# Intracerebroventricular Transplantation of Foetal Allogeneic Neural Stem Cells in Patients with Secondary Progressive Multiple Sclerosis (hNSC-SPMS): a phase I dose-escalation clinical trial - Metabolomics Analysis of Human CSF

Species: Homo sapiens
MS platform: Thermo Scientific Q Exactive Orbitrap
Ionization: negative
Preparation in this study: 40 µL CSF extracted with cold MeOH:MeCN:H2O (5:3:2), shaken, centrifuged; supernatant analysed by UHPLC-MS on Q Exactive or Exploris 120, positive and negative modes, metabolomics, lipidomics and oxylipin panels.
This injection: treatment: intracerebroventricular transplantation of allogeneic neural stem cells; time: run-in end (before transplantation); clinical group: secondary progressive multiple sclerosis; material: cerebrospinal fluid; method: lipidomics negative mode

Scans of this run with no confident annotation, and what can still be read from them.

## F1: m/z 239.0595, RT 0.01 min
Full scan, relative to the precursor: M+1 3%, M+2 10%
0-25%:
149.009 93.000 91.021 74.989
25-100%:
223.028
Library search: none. Formula candidates: C11H12ClN2O2-, score 0.17.

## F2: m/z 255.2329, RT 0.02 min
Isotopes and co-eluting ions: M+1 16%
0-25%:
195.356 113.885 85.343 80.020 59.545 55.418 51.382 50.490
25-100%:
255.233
Ion formula probably C16H31O2-. A better scan would help confirm this.

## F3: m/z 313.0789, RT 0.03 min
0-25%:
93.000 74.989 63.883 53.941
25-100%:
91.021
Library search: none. Formula candidates: C14H12F3N2O3-, score 0.22.

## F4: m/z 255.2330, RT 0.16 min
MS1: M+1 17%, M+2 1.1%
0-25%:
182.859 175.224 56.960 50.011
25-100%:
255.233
Ion formula C16H31O2-; adduct and structure open.

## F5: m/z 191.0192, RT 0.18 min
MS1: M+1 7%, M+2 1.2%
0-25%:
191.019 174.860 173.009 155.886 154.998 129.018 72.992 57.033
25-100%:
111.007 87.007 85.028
Ion formula C6H7O7-; adduct and structure open. A better scan would help confirm this.

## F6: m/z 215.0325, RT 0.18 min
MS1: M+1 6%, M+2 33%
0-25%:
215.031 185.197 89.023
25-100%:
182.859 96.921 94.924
Likely inorganic or metal-containing ion.

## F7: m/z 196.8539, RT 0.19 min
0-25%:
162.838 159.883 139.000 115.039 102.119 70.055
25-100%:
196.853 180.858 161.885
Likely inorganic or metal-containing ion.

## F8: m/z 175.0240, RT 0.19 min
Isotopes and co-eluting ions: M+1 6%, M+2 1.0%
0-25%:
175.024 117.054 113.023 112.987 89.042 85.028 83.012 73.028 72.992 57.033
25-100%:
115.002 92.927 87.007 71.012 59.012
Ion formula probably C6H7O6-. This spectrum alone may not be enough to confirm it.
